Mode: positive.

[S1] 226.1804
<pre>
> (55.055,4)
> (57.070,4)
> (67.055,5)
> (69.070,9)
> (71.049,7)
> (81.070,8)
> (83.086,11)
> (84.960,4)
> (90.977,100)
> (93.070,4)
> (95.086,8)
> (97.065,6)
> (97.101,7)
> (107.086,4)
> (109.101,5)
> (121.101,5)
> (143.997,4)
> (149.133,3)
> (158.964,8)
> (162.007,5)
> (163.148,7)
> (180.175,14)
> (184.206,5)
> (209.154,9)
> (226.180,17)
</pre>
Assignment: Best ion formula, uncertain: C13H24NO2+. Much of the strong signal is not assigned to this ion. Eluted at 3.8 min.

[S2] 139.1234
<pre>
> (56.943,2)
> (56.965,8)
> (70.065,8) C4H8N+ (loss of C4H7N)
> (70.942,2)
> (72.081,2) C4H10N+ (loss of C4H5N)
> (72.938,2)
> (74.097,11) C4H12N+ (loss of C4H3N)
> (81.034,2)
> (84.081,1) C5H10N+ (loss of C3H5N)
> (85.990,1)
> (91.054,1)
> (95.049,1)
> (96.081,2) C6H10N+ (loss of C2H5N)
> (96.972,1)
> (97.076,8) C5H9N2+ (loss of C3H6)
> (97.991,1)
> (98.071,1)
> (98.097,9) C6H12N+ (loss of C2H3N)
> (98.962,1)
> (100.025,1)
> (111.056,2)
> (111.092,5) C6H11N2+ (loss of C2H4)
> (111.969,4)
> (112.100,4)
> (112.967,1)
> (113.964,5)
> (114.089,1)
> (116.972,4)
> (117.946,1)
> (121.040,1)
> (121.074,1)
> (124.100,1)
> (124.113,2)
> (125.108,2) C7H13N2+ (loss of CH2)
> (131.975,1)
> (139.123,100) C8H15N2+ precursor
</pre>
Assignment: Best ion formula, uncertain: C8H15N2+. This spectrum alone may not be enough to confirm it. Eluted at 3.8 min.

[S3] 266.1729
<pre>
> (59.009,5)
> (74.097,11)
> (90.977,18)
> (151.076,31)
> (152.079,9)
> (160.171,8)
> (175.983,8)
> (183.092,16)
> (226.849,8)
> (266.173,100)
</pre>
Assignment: Ion formula C13H25NNaO3+; adduct and structure open. This ion alone may not settle the call. Eluted at 3.8 min.

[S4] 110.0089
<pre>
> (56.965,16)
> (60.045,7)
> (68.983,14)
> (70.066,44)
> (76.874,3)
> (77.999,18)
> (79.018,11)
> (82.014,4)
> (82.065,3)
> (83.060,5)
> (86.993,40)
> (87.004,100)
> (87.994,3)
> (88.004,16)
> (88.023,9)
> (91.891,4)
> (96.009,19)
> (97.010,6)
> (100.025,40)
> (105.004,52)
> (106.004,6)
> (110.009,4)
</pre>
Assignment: Reads as magnesium adduct ion (MgC3H4NO2+). Eluted at 3.8 min.

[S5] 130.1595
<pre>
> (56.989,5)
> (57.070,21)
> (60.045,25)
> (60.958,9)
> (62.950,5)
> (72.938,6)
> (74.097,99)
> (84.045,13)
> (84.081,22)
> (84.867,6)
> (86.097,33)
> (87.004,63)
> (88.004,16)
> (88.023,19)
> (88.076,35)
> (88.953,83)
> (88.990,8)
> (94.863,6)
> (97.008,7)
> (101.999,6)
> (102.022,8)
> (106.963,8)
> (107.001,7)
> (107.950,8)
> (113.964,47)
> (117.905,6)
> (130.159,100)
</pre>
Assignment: Best ion formula, uncertain: C8H20N+. A better scan would help confirm this. Eluted at 3.9 min.

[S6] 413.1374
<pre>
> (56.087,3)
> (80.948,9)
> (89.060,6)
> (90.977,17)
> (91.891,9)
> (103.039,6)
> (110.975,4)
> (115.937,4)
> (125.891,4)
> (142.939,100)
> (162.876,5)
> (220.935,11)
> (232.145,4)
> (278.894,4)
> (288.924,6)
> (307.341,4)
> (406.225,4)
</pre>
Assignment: Low-mass fragments fit 103.039 C4H7O3+, 89.060 C4H9O2+. Eluted at 3.9 min.

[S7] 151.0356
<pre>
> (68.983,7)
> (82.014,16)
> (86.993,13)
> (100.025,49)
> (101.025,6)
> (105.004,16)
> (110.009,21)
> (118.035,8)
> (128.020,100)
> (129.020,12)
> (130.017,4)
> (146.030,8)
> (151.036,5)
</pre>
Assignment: Reads as magnesium adduct ion (MgC5H7N2O2+). Eluted at 3.9 min.

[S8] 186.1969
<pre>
> (55.935,8)
> (70.066,27) C4H8N+ (loss of C6H16N2)
> (72.081,100) C4H10N+ (loss of C6H14N2)
> (73.937,7)
> (81.070,17) C6H9+ (loss of C4H15N3)
> (84.960,33)
> (98.097,45) C6H12N+ (loss of C4H12N2)
> (98.987,13)
> (100.112,38) C6H14N+ (loss of C4H10N2)
> (102.971,7)
> (107.086,9)
> (109.102,8)
> (111.081,7)
> (113.107,7) C6H13N2+ (loss of C4H11N)
> (114.092,21)
> (114.111,8)
> (114.115,16)
> (115.123,34) C6H15N2+ (loss of C4H9N)
> (116.107,33)
> (117.960,10)
> (117.980,6)
> (118.968,18)
> (119.975,24)
> (123.117,7)
> (126.128,14) C8H16N+ (loss of C2H8N2)
> (128.951,12)
> (129.949,7)
> (141.139,34) C8H17N2+ (loss of C2H7N)
> (142.123,8)
> (142.142,14)
> (143.155,10) C8H19N2+ (loss of C2H5N)
> (144.139,20)
> (146.030,10)
> (169.170,12) C10H21N2+ (loss of NH3)
> (184.106,7)
> (186.197,10) C10H24N3+ precursor
</pre>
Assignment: C10H24N3+; most likely C10H23N3 as [M+H]+. No structure assigned. Eluted at 3.9 min.

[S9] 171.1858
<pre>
> (72.081,10) C4H10N+ (loss of C6H13N)
> (86.097,6) C5H12N+ (loss of C5H11N)
> (88.953,7)
> (100.112,100) C6H14N+ (loss of C4H9N)
> (101.116,5)
> (113.108,11) C6H13N2+ (loss of C4H10)
> (128.144,4)
> (142.147,44)
> (143.150,4)
> (171.186,11) C10H23N2+ precursor
</pre>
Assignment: C10H23N2+; most likely C10H22N2 as [M+H]+. No structure assigned. Eluted at 3.9 min.
Possible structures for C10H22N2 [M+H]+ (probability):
- N,N,N',N'-tetraethylethene-1,2-diamine, CCN(C=CN(CC)CC)CC, p=17%
- something else, p=83%

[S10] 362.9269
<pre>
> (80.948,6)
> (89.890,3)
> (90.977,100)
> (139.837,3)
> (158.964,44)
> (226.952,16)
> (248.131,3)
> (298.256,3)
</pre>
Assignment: Reads as salt cluster ion (C5H5O10Na6+). Eluted at 4.1 min.

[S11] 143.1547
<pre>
> (72.081,24) C4H10N+ (loss of C4H9N)
> (79.018,10)
> (84.960,57)
> (85.076,9) C4H9N2+ (loss of C4H10)
> (88.023,4)
> (98.097,3)
> (100.112,90) C6H14N+ (loss of C2H5N)
> (101.116,6)
> (102.970,7)
> (103.956,3)
> (113.108,4)
> (114.115,100)
> (115.119,7)
> (121.966,16)
> (143.155,14) C8H19N2+ precursor
</pre>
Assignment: C8H19N2+; most likely C8H18N2 as [M+H]+. No structure assigned. Eluted at 4.1 min.

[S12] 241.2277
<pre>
> (55.018,3)
> (55.055,5) C4H7+ (loss of C10H22N2O)
> (57.070,5) C4H9+ (loss of C10H20N2O)
> (61.040,18)
> (69.070,16) C5H9+ (loss of C9H20N2O)
> (73.040,95) C2H5N2O+ (loss of C12H24)
> (83.086,13) C6H11+ (loss of C8H18N2O)
> (97.101,8) C7H13+ (loss of C7H16N2O)
> (100.112,5) C6H14N+ (loss of C8H15NO)
> (111.117,7) C8H15+ (loss of C6H14N2O)
> (113.060,6)
> (198.222,9) C13H28N+ (loss of HNCO)
> (241.228,100) C14H29N2O+ precursor
</pre>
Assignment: C14H29N2O+; most likely C14H28N2O as [M+H]+. No structure assigned. Eluted at 4.2 min.
Possible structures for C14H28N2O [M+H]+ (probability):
- 4-undecylimidazolidin-2-one, CCCCCCCCCCCC1CNC(=O)N1, p=8%
- 5,5-dipentyl-1,3-diazinan-2-one, CCCCCC1(CCCCC)CNC(=O)NC1, p=7%
- 4,5,6-tri(propan-2-yl)-1,3-diazepan-2-one, CC(C)C1CNC(=O)NC(C(C)C)C1C(C)C, p=4%
- CCCCCC1(CCCCC)CCNC(=O)N1 (in silico), p=3%
- something else, p=78%

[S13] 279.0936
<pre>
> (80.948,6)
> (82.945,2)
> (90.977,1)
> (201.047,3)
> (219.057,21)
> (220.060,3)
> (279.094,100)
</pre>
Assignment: Best ion formula, uncertain: C18H16OP+. Eluted at 4.2 min.

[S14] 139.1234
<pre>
> (53.045,1)
> (56.943,2)
> (56.965,9)
> (70.066,6) C4H8N+ (loss of C4H7N)
> (71.978,1)
> (72.081,2) C4H10N+ (loss of C4H5N)
> (72.938,3)
> (74.097,19) C4H12N+ (loss of C4H3N)
> (81.034,2)
> (84.081,1) C5H10N+ (loss of C3H5N)
> (89.046,1)
> (91.891,1)
> (96.081,2) C6H10N+ (loss of C2H5N)
> (97.065,1)
> (97.076,7) C5H9N2+ (loss of C3H6)
> (98.097,11) C6H12N+ (loss of C2H3N)
> (98.961,1)
> (111.056,2)
> (111.092,5) C6H11N2+ (loss of C2H4)
> (111.969,4)
> (112.059,2)
> (112.100,3)
> (112.967,1)
> (113.964,7)
> (114.089,1)
> (116.972,5)
> (121.040,2)
> (124.112,3)
> (125.108,2) C7H13N2+ (loss of CH2)
> (130.153,1)
> (137.081,1)
> (139.123,100) C8H15N2+ precursor
</pre>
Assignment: Best ion formula, uncertain: C8H15N2+. A better scan would help confirm this. Eluted at 4.2 min.

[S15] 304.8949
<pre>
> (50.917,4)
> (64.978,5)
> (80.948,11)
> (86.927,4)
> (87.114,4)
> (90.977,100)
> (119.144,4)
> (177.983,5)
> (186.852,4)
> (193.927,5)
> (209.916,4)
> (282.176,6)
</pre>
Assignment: Reads as inorganic or metal-containing ion. Eluted at 4.2 min.

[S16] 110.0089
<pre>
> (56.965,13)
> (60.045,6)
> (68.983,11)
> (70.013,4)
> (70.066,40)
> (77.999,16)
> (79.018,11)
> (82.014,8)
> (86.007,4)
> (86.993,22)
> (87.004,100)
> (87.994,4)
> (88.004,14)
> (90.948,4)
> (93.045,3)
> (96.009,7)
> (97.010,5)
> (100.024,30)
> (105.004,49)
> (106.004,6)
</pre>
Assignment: Reads as magnesium adduct ion (MgC3H4NO2+). Eluted at 4.3 min.

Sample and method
Organism or sample type: Homo sapiens
Mass spectrometer: Q Exactive
Material: serum
Study: U19 T1000 Serum Untargeted Metabolomics
